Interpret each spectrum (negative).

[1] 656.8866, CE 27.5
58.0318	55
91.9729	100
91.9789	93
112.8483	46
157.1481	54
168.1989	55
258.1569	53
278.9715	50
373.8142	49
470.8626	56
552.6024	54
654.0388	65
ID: Reads as inorganic or metal-containing ion. This scan alone may not settle the call. Estimated probability 0.78. Retention 1196 s.

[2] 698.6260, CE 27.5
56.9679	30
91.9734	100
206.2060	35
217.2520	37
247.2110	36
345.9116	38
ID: Best ion formula, uncertain: C43H85ClNO3-. Another ion of the same compound would help confirm this. Much of the strong signal is not assigned to this ion. Retention 1111 s.

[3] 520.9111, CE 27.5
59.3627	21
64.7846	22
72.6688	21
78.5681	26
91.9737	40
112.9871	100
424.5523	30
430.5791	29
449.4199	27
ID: Reads as inorganic or metal-containing ion. This scan alone may not settle the call. Estimated probability 0.78. Retention 1193 s.

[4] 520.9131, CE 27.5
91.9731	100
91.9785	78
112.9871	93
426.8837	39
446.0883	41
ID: Reads as inorganic or metal-containing ion. Estimated probability 0.65. Retention 1107 s.

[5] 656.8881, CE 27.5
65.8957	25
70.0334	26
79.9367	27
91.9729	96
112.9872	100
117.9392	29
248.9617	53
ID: Reads as inorganic or metal-containing ion. This scan alone may not settle the call. Estimated probability 0.78. Retention 1153 s.

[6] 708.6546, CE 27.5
91.9756	100
135.8968	27
159.1630	25
204.8197	23
214.0664	33
406.4055	48	C27H52NO-
554.5179	28	C34H68NO4-
621.8855	27
662.6487	86	C43H84NO3- (loss of CH2O2)
ID: Best ion formula, uncertain: C44H86NO5-. Estimated probability 0.59. Retention 1107 s.

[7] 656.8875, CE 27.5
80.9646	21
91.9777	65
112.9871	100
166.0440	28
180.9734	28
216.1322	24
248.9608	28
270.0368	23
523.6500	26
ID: Reads as inorganic or metal-containing ion. Estimated probability 0.80. Retention 1175 s.

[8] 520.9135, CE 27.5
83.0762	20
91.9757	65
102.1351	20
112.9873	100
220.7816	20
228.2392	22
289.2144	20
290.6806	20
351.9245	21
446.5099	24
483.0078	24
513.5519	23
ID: Reads as inorganic or metal-containing ion. Estimated probability 0.65. Retention 1129 s.

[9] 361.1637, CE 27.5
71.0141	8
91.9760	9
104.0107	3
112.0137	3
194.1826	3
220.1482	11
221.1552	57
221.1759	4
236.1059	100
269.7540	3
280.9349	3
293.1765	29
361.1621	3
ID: Low-mass fragments fit 71.0141 C3H3O2-. Candidate ion formulas, none certain: C20H25O6- (score 0.34, explains 80%). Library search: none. Retention 1194 s.

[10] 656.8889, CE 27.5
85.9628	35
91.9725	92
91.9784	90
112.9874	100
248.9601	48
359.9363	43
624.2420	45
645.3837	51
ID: Reads as inorganic or metal-containing ion. Estimated probability 0.80. Retention 1129 s.

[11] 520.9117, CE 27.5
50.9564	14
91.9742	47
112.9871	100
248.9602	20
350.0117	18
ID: Reads as inorganic or metal-containing ion. Estimated probability 0.65. Retention 1150 s.

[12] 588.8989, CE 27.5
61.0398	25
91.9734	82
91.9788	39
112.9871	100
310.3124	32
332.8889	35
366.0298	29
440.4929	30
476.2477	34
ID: Reads as inorganic or metal-containing ion. This scan alone may not settle the call. Estimated probability 0.78. Retention 1191 s.

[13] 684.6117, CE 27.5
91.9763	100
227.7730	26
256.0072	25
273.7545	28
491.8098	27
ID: Reads as inorganic or metal-containing ion. Estimated probability 0.65. Retention 1089 s.

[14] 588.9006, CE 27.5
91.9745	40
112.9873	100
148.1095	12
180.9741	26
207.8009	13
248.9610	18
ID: Reads as inorganic or metal-containing ion. Estimated probability 0.80. Retention 1147 s.

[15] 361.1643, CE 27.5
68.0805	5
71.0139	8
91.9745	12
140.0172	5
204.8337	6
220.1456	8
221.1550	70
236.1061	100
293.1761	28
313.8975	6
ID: Candidate ion formulas, none certain: C20H25O6- (score 0.63, explains 71%). Top candidate: [M-H]- of C20H26O6. Under C20H25O6-: assigned ions: 221.1550 C14H21O2-, 71.0139 C3H3O2-. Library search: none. Retention 1147 s.

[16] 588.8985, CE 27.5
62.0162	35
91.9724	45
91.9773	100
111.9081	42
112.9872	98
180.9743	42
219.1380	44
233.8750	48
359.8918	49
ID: Reads as inorganic or metal-containing ion. Estimated probability 0.80. Retention 1211 s.

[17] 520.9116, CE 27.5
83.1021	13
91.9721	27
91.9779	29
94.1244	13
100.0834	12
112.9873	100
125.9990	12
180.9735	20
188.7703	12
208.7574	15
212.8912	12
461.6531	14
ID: Reads as inorganic or metal-containing ion. Estimated probability 0.80. Retention 1172 s.

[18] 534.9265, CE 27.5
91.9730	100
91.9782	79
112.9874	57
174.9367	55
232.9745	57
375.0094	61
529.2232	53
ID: Reads as inorganic or metal-containing ion. Estimated probability 0.65. Retention 1206 s.

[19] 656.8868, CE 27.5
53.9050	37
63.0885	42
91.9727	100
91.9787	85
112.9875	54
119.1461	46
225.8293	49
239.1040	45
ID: Reads as inorganic or metal-containing ion. Estimated probability 0.65. Retention 1078 s.

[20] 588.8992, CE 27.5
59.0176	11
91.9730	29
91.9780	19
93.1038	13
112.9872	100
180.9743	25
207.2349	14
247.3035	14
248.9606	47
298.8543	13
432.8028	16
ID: Reads as inorganic or metal-containing ion. Estimated probability 0.80. Retention 1169 s.

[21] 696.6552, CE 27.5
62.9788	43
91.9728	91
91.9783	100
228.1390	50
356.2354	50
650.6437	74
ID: Reads as inorganic or metal-containing ion. Estimated probability 0.80. Retention 1105 s.

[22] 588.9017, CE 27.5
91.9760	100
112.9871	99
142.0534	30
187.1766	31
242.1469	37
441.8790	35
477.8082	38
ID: Reads as inorganic or metal-containing ion. Estimated probability 0.65. Retention 1126 s.

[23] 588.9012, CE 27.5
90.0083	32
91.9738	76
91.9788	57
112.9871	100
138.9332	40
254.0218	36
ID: Reads as inorganic or metal-containing ion. Estimated probability 0.80. Retention 1105 s.

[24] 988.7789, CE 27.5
84.9055	6
91.9749	30
157.0005	5
303.2329	100	C20H31O2-
502.2644	7
702.5393	14	C43H75O5P-•
891.6609	6
988.7817	12	precursor
ID: Likely formula C59H108NO8P ([M-H]-, ion C59H107NO8P-). Likely class: Glycerophospholipids. This scan alone may not settle the call. Estimated probability 0.82. Retention 1115 s.
Candidates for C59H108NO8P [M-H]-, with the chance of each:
  CCCCCC=CCC=CCC=CCC=CCCCC(=O)OC(COC=CCCCCCCCCCCCCCC)COP(=O)(O)OCCNC(=O)CCCCCCCCCCCCCCCCC 0.08
  CCC=CCC=CCC=CCC=CCCCCCCC(=O)OC(COC=CCCCCCCCCCCCCCCCCCC)COP(=O)(O)OCCNC(=O)CCCCCCCCCCCCC 0.05
  CCCCCC=CCC=CCC=CCC=CCCCC(=O)OC(COC=CCCCCCCCCCCCCCCCC)COP(=O)(O)OCCNC(=O)CCCCCCCCCCCCCCC 0.04
  CCC=CCC=CCC=CCC=CCCCCCCC(=O)OC(COC=CCCCCCCCCCCCCCCCCCCCCCCCC)COP(=O)(O)OCCNC(=O)CCCCCCC 0.04
  CCC=CCC=CCC=CCC=CCCCCCCC(=O)OC(COC=CCCCCCCCCCCCCCCCCCCCC)COP(=O)(O)OCCNC(=O)CCCCCCCCCCC 0.04
  other 0.75

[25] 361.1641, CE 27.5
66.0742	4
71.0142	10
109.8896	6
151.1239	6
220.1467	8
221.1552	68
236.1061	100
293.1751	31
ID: Candidate ion formulas, none certain: C20H25O6- (score 0.60, explains 81%). Top candidate: [M-H]- of C20H26O6. Under C20H25O6-: peaks explained: 221.1552 C14H21O2-, 71.0142 C3H3O2-. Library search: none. Retention 1172 s.

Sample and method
Organism or sample type: Mus musculus
Mass spectrometer: Thermo Q Exactive Orbitrap
Study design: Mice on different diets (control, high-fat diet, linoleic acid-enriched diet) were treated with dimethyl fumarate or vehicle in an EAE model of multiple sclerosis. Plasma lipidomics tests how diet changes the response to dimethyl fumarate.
Sample: material: blood plasma; treatment: vehicle; medium: control diet; sample source: Plasma; chromatography: Reversed phase; Thermo Acclaim C30 (150 x 2.1mm,3um)
Data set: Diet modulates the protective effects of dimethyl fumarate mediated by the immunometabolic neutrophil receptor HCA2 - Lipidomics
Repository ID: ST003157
